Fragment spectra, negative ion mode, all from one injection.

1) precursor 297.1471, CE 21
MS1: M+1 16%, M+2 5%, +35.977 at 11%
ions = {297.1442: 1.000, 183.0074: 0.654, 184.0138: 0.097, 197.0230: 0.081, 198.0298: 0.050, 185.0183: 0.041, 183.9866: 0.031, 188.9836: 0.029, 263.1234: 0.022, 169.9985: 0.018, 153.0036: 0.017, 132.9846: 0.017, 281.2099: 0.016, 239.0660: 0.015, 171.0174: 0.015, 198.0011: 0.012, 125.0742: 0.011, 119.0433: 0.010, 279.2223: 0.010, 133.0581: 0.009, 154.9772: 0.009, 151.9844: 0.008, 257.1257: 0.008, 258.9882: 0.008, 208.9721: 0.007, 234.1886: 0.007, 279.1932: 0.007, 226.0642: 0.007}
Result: Formula candidates: C19H21O3- 0.87. If right, neutral C19H22O3, [M-H]-. Retention 7.7 min.

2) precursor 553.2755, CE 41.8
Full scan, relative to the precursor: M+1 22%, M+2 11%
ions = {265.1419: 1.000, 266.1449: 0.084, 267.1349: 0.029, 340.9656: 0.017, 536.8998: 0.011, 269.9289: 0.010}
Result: Ion formula probably C30H42NaO8-. This ion alone may not settle the call. Confidence 0.80. Retention 7.9 min.

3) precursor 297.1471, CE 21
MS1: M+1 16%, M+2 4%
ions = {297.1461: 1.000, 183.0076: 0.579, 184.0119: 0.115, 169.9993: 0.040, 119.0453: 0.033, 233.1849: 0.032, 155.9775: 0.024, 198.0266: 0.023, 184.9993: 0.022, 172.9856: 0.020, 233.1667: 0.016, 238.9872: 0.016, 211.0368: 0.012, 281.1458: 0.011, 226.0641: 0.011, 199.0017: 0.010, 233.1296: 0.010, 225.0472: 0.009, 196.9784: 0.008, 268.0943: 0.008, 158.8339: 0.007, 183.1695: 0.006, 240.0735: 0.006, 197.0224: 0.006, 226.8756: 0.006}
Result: Ion formula probably C19H21O3-. This scan alone may not settle the call. Confidence 0.86. Retention 7.9 min.

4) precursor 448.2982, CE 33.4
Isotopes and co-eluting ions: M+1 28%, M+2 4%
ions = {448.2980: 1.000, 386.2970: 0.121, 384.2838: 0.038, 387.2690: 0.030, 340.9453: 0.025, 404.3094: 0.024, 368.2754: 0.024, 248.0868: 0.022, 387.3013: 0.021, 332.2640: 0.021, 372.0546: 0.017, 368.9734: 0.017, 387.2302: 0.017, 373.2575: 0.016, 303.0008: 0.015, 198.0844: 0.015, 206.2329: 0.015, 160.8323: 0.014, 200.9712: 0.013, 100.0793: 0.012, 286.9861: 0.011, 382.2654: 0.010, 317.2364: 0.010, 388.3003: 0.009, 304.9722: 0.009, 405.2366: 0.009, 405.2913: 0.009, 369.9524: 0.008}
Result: Neutral losses: CO2 to 404.3094, CH2O2 + H2O to 384.2838. Retention 7.5 min.

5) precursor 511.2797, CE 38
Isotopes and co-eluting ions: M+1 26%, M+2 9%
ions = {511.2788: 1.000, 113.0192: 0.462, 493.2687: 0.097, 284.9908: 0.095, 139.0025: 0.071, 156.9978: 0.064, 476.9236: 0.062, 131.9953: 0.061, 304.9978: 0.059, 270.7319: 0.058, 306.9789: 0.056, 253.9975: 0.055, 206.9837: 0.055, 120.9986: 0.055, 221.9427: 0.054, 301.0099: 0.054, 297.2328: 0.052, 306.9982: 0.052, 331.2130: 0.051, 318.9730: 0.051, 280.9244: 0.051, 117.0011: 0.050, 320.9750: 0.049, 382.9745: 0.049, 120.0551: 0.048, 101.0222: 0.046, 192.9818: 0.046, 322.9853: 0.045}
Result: Neutral losses: H2O to 493.2687. Retention 7.1 min.

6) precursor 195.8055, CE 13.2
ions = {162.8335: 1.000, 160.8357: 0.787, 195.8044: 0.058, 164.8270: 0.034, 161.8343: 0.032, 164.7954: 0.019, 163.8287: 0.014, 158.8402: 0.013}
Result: Likely inorganic or metal-containing ion. Confidence 0.80. Retention 7.1 min.

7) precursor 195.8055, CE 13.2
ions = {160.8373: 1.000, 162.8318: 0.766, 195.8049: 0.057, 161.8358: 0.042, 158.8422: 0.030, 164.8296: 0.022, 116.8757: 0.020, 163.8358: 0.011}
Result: Likely inorganic or metal-containing ion. Confidence 0.80. Retention 6.4 min.

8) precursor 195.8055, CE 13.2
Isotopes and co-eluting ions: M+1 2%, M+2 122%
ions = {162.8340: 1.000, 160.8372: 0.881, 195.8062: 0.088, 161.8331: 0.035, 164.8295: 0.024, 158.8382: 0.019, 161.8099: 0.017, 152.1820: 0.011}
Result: Likely inorganic or metal-containing ion. Confidence 0.80. Retention 7.7 min.

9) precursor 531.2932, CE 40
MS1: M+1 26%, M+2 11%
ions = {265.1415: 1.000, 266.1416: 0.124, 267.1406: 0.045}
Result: Ion formula probably C30H43O8-. Confidence 0.83. Retention 7.7 min.

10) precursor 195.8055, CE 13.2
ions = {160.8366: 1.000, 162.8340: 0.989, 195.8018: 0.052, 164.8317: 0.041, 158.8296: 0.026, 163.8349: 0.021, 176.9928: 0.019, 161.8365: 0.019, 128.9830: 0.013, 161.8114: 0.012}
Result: Likely inorganic or metal-containing ion. Confidence 0.80. Retention 6.9 min.

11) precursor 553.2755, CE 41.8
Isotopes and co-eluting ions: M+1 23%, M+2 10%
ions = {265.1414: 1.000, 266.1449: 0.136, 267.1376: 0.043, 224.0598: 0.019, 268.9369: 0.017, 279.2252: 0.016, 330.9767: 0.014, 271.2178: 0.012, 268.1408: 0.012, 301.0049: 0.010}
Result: Ion formula probably C30H42NaO8-. This ion alone may not settle the call. Confidence 0.80. Retention 7.7 min.

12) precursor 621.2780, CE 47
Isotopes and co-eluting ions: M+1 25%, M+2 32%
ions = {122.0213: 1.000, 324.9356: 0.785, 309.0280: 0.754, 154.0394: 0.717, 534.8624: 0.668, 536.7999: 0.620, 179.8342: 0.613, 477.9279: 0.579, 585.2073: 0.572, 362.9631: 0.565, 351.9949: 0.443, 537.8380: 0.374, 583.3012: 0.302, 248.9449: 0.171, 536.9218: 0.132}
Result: Formula candidates: C26H45N4O11S- 0.22. Retention 6.7 min.

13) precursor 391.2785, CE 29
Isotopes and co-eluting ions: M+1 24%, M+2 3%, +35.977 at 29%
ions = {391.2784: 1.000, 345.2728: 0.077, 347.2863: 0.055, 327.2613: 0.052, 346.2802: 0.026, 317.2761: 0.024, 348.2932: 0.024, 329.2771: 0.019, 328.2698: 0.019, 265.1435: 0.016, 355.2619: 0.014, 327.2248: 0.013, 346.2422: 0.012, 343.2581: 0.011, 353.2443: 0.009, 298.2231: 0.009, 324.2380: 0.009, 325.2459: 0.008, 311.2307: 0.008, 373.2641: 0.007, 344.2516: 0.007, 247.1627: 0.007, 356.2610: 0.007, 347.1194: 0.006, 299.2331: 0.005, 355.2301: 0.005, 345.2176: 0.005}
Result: Neutral losses: CH2O2 to 345.2728, CH2O2 + H2O to 327.2613. Ion formula probably C19H39N2O6-. Confidence 0.60. Retention 7.9 min.

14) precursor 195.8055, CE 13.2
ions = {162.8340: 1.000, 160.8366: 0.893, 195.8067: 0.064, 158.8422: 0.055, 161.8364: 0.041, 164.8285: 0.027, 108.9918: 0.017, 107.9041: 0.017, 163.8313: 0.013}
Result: Likely inorganic or metal-containing ion. Confidence 0.80. Retention 6.6 min.

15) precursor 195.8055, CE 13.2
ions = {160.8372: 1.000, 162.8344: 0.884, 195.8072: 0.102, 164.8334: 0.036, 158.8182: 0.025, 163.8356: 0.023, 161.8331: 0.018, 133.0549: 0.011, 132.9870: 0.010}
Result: Likely inorganic or metal-containing ion. Confidence 0.80. Retention 7.5 min.

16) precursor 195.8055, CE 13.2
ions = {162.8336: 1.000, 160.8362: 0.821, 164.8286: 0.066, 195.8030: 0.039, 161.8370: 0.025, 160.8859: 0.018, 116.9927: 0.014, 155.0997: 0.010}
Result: Likely inorganic or metal-containing ion. Confidence 0.80. Retention 7.0 min.

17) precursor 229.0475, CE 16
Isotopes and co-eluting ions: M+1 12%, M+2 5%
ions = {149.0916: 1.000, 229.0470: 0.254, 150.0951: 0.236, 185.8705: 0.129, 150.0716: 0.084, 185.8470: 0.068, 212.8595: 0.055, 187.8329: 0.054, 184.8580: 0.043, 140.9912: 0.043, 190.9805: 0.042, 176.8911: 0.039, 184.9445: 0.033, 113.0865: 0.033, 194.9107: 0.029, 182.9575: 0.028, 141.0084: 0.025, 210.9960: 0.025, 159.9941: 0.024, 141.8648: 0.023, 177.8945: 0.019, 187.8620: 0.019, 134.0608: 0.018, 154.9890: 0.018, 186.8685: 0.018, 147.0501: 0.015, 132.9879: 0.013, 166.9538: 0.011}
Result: Neutral losses: SO3 to 149.0916. Retention 6.7 min.

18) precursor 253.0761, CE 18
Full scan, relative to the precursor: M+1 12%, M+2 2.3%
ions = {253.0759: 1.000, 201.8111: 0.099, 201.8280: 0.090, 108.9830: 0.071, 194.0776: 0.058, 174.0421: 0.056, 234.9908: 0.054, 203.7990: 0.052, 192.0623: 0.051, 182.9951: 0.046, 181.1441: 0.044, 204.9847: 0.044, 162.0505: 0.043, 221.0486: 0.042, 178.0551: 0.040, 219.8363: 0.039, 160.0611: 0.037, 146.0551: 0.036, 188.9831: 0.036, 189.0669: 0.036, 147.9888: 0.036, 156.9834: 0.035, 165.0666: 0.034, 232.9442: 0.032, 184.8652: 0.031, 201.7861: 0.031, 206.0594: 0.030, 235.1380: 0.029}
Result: Unassigned. Retention 6.4 min.

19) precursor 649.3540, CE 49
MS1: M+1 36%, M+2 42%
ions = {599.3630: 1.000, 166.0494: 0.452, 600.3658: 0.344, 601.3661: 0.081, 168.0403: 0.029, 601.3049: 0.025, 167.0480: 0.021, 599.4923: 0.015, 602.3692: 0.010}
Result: Formula candidates: C29H54N4O10P- 0.08. Retention 6.8 min.

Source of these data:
Source: Homo sapiens
Instrument: Agilent 6550 QTOF
Preparation in this study: Chloroform-methanol (2:1) extraction split into aqueous and organic fractions, reconstituted in methanol-water with reserpine internal standard; HILIC and RPLC on Agilent 6550 Q-TOF, positive and negative ionization.
Sample metadata: method: RPLC negative mode; material: follicular fluid; fertility status: Control; sample source: Follicular fluid
Dataset: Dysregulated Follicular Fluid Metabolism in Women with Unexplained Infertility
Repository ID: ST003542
